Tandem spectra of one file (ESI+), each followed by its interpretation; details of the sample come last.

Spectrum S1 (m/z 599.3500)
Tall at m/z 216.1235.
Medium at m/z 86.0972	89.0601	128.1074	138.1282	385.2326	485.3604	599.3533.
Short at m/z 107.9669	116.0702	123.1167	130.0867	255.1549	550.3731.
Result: Low-mass fragments fit 138.1282 C9H16N+, 116.0702 C5H10NO2+, 89.0601 C4H9O2+, 86.0972 C5H12N+. Formula: undetermined. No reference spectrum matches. It comes off at 644 s.

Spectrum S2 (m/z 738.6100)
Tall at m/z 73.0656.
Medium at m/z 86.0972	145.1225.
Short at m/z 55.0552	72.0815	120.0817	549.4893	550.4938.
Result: Low-mass fragments fit 86.0972 C5H12N+, 73.0656 C4H9O+, 72.0815 C4H10N+, 55.0552 C4H7+. Formula: undetermined. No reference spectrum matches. It comes off at 627 s.

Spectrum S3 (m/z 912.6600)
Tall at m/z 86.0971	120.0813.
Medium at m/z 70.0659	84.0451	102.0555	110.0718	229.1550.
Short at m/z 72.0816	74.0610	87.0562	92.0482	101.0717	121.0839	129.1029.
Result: Low-mass fragments fit 120.0813 C8H10N+, 102.0555 C4H8NO2+, 101.0717 C4H9N2O+, 87.0562 C3H7N2O+, 86.0971 C5H12N+, 84.0451 C4H6NO+, 74.0610 C3H8NO+, 72.0816 C4H10N+, 70.0659 C4H8N+. Formula: undetermined. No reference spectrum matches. It comes off at 622 s.

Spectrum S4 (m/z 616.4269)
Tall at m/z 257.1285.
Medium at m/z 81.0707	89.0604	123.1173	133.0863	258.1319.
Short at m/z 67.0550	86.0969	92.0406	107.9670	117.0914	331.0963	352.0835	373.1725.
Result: Low-mass fragments fit 123.1173 C9H15+, 89.0604 C4H9O2+, 81.0707 C6H9+, 67.0550 C5H7+. Formula: undetermined. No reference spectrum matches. It comes off at 676 s.

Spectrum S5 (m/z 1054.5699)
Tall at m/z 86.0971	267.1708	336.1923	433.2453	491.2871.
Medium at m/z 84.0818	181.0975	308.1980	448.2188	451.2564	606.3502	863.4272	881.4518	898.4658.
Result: Tentative composition C51H77N10O14+. What was isolated is the M+1 isotope of that ion. (p = 0.65). It comes off at 627 s.

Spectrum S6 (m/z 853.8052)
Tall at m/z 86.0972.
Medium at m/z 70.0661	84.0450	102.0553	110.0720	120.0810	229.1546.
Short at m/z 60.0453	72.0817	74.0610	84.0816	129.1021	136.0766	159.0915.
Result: Low-mass fragments fit 120.0810 C8H10N+, 102.0553 C4H8NO2+, 86.0972 C5H12N+, 84.0816 C5H10N+, 84.0450 C4H6NO+, 74.0610 C3H8NO+, 72.0817 C4H10N+, 70.0661 C4H8N+, 60.0453 C2H6NO+. Formula: undetermined. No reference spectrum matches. It comes off at 619 s.

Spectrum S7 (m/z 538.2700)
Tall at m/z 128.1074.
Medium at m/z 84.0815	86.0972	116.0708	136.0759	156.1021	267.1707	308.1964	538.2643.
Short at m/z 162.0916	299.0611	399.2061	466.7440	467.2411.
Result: Low-mass fragments fit 116.0708 C5H10NO2+, 86.0972 C5H12N+, 84.0815 C5H10N+. Formula: undetermined. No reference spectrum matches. It comes off at 638 s.

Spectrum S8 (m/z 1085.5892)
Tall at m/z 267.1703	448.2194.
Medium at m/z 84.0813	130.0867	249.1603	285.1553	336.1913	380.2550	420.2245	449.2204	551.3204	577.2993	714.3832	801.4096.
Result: Low-mass fragments fit 84.0813 C5H10N+. Formula: undetermined. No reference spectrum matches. It comes off at 638 s.

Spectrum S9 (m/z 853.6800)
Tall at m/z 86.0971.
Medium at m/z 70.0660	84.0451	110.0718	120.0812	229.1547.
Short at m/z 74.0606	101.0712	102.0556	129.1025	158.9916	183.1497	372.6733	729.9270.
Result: Low-mass fragments fit 120.0812 C8H10N+, 102.0556 C4H8NO2+, 101.0712 C4H9N2O+, 86.0971 C5H12N+, 84.0451 C4H6NO+, 74.0606 C3H8NO+, 70.0660 C4H8N+. Formula: undetermined. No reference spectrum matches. It comes off at 630 s.

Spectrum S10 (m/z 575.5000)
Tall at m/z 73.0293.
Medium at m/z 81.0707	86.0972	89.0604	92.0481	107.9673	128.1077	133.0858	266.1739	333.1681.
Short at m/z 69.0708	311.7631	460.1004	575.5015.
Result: Low-mass fragments fit 89.0604 C4H9O2+, 86.0972 C5H12N+, 81.0707 C6H9+, 73.0293 C3H5O2+, 69.0708 C5H9+. Formula: undetermined. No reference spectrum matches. It comes off at 662 s.

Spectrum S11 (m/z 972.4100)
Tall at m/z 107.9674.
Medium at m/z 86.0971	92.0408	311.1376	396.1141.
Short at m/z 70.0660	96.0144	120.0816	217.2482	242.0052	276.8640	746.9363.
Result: Low-mass fragments fit 120.0816 C8H10N+, 86.0971 C5H12N+, 70.0660 C4H8N+. Formula: undetermined. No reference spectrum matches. It comes off at 678 s.

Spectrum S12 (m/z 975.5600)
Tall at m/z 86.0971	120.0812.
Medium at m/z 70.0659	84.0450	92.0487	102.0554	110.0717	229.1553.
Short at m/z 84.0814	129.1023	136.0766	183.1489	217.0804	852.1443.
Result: Low-mass fragments fit 120.0812 C8H10N+, 102.0554 C4H8NO2+, 86.0971 C5H12N+, 84.0814 C5H10N+, 84.0450 C4H6NO+, 70.0659 C4H8N+. Formula: undetermined. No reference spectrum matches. It comes off at 622 s.

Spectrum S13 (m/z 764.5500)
Tall at m/z 575.5049 [C37H67O4+].
Medium at m/z 86.0968	92.0486	576.5070.
Short at m/z 69.0710 [C5H9+]	81.0973	82.8885	82.9316	83.0864 [C6H11+]	120.0817	184.0743 [C5H15NO4P+]	590.7070	720.2853	739.7607.
Result: Tentative composition C40H79NO10P+. It comes off at 658 s.

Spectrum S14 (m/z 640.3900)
Tall at m/z 267.1704	398.2650.
Medium at m/z 84.0815 [C5H10N+]	156.1020 [C8H14NO2+]	171.1131 [C8H15N2O2+]	199.1082 [C9H15N2O3+]	268.1735	354.2021	380.2540	399.2679	485.2970 [C23H41N4O7+].
Short at m/z 287.1973 [C14H27N2O4+]	336.1918	381.2582.
Result: Tentative composition C31H54N5O9+. (p = 0.65). It comes off at 645 s.

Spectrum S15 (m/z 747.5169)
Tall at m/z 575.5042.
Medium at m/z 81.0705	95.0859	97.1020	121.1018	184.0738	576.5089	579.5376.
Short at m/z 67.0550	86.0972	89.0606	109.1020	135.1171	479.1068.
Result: Low-mass fragments fit 135.1171 C10H15+, 121.1018 C9H13+, 109.1020 C8H13+, 97.1020 C7H13+, 95.0859 C7H11+, 89.0606 C4H9O2+, 86.0972 C5H12N+, 81.0705 C6H9+, 67.0550 C5H7+. Formula: undetermined. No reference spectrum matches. It comes off at 668 s.

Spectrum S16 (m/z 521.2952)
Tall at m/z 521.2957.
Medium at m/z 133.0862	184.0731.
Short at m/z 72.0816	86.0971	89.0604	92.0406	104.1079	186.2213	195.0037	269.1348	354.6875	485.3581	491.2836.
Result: Low-mass fragments fit 104.1079 C5H14NO+, 89.0604 C4H9O2+, 86.0971 C5H12N+, 72.0816 C4H10N+. Formula: undetermined. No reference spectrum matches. It comes off at 631 s.

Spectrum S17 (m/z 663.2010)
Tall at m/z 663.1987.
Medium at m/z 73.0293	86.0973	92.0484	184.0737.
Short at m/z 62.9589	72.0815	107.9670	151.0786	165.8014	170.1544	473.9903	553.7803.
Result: Low-mass fragments fit 86.0973 C5H12N+, 73.0293 C3H5O2+, 72.0815 C4H10N+. Formula: undetermined. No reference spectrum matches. It comes off at 641 s.

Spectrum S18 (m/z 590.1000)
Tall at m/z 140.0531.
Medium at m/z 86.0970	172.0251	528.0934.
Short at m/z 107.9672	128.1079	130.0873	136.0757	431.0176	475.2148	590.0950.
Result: Low-mass fragments fit 86.0970 C5H12N+. Tentative formulas, best first: C23H28NO13S2+, score 0.19. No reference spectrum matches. It comes off at 649 s.

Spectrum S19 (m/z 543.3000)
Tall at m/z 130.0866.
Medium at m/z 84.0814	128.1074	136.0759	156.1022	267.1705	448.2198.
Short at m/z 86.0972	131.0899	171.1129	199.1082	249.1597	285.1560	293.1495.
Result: Low-mass fragments fit 86.0972 C5H12N+, 84.0814 C5H10N+. Formula: undetermined. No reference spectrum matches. It comes off at 630 s.

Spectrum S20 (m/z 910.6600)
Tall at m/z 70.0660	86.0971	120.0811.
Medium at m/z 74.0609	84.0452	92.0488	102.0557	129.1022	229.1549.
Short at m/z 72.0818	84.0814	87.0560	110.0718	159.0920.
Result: Low-mass fragments fit 159.0920 C10H11N2+, 120.0811 C8H10N+, 102.0557 C4H8NO2+, 87.0560 C3H7N2O+, 86.0971 C5H12N+, 84.0814 C5H10N+, 84.0452 C4H6NO+, 74.0609 C3H8NO+, 72.0818 C4H10N+, 70.0660 C4H8N+. Formula: undetermined. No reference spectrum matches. It comes off at 632 s.

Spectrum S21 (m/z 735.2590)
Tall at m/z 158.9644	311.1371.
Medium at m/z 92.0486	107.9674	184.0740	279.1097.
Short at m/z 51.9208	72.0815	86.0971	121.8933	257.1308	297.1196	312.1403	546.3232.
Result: Low-mass fragments fit 86.0971 C5H12N+, 72.0815 C4H10N+. Formula: undetermined. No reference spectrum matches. It comes off at 677 s.

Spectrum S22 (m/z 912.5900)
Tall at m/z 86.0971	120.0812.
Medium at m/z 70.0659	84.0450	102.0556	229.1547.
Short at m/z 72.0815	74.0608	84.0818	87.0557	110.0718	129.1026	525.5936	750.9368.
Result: Low-mass fragments fit 120.0812 C8H10N+, 102.0556 C4H8NO2+, 87.0557 C3H7N2O+, 86.0971 C5H12N+, 84.0818 C5H10N+, 84.0450 C4H6NO+, 74.0608 C3H8NO+, 72.0815 C4H10N+, 70.0659 C4H8N+. Formula: undetermined. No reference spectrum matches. It comes off at 628 s.

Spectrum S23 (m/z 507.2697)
Tall at m/z 195.0033 [C3H9NaO6P+].
Medium at m/z 313.2739 [C19H37O3+]	373.1740.
Short at m/z 157.0837	176.9925 [C3H7NaO5P+]	190.0839	219.0636	314.2770	374.1767	429.1701	507.2686 [precursor].
Result: Likely the lipid LPG 16:0 (C22H45O9P, [M+Na]+). (p = 0.82). It comes off at 677 s.

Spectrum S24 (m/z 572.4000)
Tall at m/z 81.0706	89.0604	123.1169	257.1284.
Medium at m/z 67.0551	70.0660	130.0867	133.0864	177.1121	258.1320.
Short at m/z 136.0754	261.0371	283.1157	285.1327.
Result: Low-mass fragments fit 123.1169 C9H15+, 89.0604 C4H9O2+, 81.0706 C6H9+, 70.0660 C4H8N+, 67.0551 C5H7+. Formula: undetermined. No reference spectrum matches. It comes off at 676 s.

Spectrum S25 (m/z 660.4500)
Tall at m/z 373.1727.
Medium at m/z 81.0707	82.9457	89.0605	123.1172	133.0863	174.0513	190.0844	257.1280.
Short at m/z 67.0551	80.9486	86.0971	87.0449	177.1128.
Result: Low-mass fragments fit 123.1172 C9H15+, 89.0605 C4H9O2+, 87.0449 C4H7O2+, 86.0971 C5H12N+, 81.0707 C6H9+, 67.0551 C5H7+. Tentative formulas, best first: C35H66NO8S+, score 0.29. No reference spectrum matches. It comes off at 673 s.

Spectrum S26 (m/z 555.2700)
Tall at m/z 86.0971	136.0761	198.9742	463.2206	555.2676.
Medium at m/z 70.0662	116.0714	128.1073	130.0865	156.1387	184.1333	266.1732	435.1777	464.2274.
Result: Low-mass fragments fit 116.0714 C5H10NO2+, 86.0971 C5H12N+, 70.0662 C4H8N+. Formula: undetermined. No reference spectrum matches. It comes off at 666 s.

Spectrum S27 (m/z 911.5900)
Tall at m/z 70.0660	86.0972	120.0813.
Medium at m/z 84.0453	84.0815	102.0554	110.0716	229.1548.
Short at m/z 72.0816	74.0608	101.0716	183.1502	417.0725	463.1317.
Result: Low-mass fragments fit 120.0813 C8H10N+, 102.0554 C4H8NO2+, 101.0716 C4H9N2O+, 86.0972 C5H12N+, 84.0815 C5H10N+, 84.0453 C4H6NO+, 74.0608 C3H8NO+, 72.0816 C4H10N+, 70.0660 C4H8N+. Formula: undetermined. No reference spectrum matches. It comes off at 627 s.

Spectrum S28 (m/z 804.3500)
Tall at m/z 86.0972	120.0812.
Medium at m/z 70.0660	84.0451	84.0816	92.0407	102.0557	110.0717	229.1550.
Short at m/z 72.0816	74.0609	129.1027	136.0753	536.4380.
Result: Low-mass fragments fit 120.0812 C8H10N+, 102.0557 C4H8NO2+, 86.0972 C5H12N+, 84.0816 C5H10N+, 84.0451 C4H6NO+, 74.0609 C3H8NO+, 72.0816 C4H10N+, 70.0660 C4H8N+. Formula: undetermined. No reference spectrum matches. It comes off at 617 s.

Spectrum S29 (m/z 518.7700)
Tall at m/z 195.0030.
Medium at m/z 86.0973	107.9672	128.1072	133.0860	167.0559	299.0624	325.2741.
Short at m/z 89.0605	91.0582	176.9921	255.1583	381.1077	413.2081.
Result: Low-mass fragments fit 89.0605 C4H9O2+, 86.0973 C5H12N+. Formula: undetermined. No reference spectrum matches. It comes off at 635 s.

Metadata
Organism: Nostoc punctiforme
Instrument: Q Exactive
Study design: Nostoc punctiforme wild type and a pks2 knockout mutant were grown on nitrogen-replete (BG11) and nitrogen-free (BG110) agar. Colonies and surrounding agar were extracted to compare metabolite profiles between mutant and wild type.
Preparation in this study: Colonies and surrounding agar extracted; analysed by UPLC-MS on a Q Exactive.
Sample metadata: extract: colony and surrounding agar; strain: ATCC 29133 (PCC 73102); genotype: pks2 knockout
Data set: Nostoc punctiforme ATCC 29133
